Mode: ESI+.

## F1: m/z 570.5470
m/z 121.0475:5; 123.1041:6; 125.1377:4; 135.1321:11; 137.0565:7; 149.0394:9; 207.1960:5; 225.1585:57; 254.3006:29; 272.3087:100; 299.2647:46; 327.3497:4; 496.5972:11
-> Ion formula probably C35H72NO4+. A better scan would help confirm this. Much of the strong signal is not assigned to this ion. It comes off at 1354 s.

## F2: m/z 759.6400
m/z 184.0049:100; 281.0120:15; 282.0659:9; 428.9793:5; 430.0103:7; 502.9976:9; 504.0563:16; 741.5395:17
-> Ion formula probably C43H88N2O6P+. A better scan would help confirm this. It comes off at 1357 s.

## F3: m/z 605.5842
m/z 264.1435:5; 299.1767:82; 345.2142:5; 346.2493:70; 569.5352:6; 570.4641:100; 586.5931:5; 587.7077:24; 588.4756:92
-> Reads as inorganic or metal-containing ion. A better scan would help confirm this. It comes off at 1360 s.

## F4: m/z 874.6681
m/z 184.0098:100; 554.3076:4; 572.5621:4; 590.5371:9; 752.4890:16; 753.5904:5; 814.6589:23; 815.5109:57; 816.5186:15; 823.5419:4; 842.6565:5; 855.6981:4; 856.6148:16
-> Ion formula probably C52H93NO7P+. A better scan would help confirm this. Much of the strong signal is not assigned to this ion. It comes off at 1363 s.

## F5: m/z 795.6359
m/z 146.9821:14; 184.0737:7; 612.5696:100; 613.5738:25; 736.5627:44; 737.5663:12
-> C44H89N2NaO6P+; most likely C44H89N2O6P as [M+Na]+. No structure assigned. Likely class: Sphingolipids. It comes off at 1366 s.
Peaks:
736.5627: C41H80NNaO6P+
146.9821: C2H5NaO4P+

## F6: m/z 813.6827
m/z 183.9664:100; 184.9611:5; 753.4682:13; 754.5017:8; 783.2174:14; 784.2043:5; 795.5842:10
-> Composition C47H94N2O6P+; not identified further. A better scan would help confirm this. It comes off at 1369 s.

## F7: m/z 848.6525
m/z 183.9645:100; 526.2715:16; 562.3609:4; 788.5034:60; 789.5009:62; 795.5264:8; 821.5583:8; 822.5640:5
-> Composition C50H91NO7P+; not identified further. A better scan would help confirm this. Much of the strong signal is not assigned to this ion. It comes off at 1370 s.

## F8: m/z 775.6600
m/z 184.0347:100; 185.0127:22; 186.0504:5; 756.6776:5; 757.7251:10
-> Ion formula probably C44H90N2O6P+. What was isolated is the M+2 isotope of that ion. It comes off at 1372 s.

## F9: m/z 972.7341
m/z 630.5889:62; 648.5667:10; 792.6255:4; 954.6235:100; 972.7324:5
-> Ion formula probably C54H102NO13+. A better scan would help confirm this. Much of the strong signal is not assigned to this ion. It comes off at 1375 s.

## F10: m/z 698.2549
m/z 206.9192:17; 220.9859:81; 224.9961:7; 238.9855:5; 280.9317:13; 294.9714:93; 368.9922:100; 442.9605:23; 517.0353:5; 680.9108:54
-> Reads as siloxane background ion. A better scan would help confirm this. It comes off at 1378 s.

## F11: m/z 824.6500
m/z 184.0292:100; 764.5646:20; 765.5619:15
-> Ion formula probably C48H91NO7P+. A better scan would help confirm this. It comes off at 1381 s.
Peaks:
184.0292: C8H9O3P+•

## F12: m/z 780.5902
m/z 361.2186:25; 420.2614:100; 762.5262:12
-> Ion formula probably C45H83NO7P+. A better scan would help confirm this. It comes off at 1382 s.

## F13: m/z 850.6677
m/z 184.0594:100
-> Ion formula probably C50H93NO7P+. A better scan would help confirm this. It comes off at 1384 s.

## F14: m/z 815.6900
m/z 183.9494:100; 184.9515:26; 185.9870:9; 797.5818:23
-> Ion formula probably C47H94N2O6P+. What was isolated is the M+2 isotope of that ion. It comes off at 1387 s.

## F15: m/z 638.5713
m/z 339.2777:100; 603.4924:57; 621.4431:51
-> Ion formula probably C39H76NO5+. Much of the strong signal is not assigned to this ion. It comes off at 1395 s.

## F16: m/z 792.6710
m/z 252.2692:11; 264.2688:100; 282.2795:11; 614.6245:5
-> Probably HexCer 42:2;O2, C48H91NO8, as [M+H-H2O]+. It comes off at 1405 s.
Peaks:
614.6245: C42H80NO+
282.2795: C18H36NO+
264.2688: C18H34N+
252.2692: C17H34N+

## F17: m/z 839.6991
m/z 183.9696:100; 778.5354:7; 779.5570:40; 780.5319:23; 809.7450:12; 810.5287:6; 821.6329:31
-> Composition C49H96N2O6P+; not identified further. A better scan would help confirm this. Much of the strong signal is not assigned to this ion. It comes off at 1406 s.

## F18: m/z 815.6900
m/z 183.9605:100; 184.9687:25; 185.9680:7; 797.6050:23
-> Ion formula probably C47H94N2O6P+. What was isolated is the M+2 isotope of that ion. It comes off at 1408 s.

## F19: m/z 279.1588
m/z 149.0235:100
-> C16H23O4+; most likely C16H22O4 as [M+H]+. No structure assigned. Likely class: Benzene and substituted derivatives. It comes off at 1414 s.
Peaks:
149.0235: C8H5O3+
Chance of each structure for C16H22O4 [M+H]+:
Dibutyl phthalate, CCCCOC(=O)c1ccccc1C(=O)OCCCC, p=0.29
Diisobutyl phthalate, CC(C)COC(=O)c1ccccc1C(=O)OCC(C)C, p=0.07
Octyl hydrogen phthalate, CCCCCCCCOC(=O)c1ccccc1C(=O)O, p=0.06
not listed, p=0.58

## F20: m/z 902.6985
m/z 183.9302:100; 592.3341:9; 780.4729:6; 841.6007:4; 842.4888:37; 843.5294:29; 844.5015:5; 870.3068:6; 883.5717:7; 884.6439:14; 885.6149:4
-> Ion formula probably C54H97NO7P+. A better scan would help confirm this. Much of the strong signal is not assigned to this ion. It comes off at 1421 s.

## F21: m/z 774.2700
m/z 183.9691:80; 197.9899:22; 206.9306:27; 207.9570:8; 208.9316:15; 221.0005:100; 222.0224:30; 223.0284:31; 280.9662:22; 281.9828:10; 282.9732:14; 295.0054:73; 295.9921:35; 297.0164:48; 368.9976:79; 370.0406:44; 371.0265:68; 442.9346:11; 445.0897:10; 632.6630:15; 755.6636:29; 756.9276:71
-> Reads as siloxane background ion. A better scan would help confirm this. It comes off at 1425 s.

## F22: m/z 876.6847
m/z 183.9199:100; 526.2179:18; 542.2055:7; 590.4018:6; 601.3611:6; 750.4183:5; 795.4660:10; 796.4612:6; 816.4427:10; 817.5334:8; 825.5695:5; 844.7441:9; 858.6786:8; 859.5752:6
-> Ion formula probably C52H95NO7P+. A better scan would help confirm this. Much of the strong signal is not assigned to this ion. It comes off at 1432 s.

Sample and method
Species: Homo sapiens
Instrument: LTQ Velos ETD
Study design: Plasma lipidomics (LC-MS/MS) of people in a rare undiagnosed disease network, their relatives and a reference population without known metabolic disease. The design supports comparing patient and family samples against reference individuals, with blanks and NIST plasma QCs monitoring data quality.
Sample metadata: clinical group: undiagnosed disease network participant (proband or relative); material: blood plasma; method: LC-MS/MS lipidomics positive mode
Project: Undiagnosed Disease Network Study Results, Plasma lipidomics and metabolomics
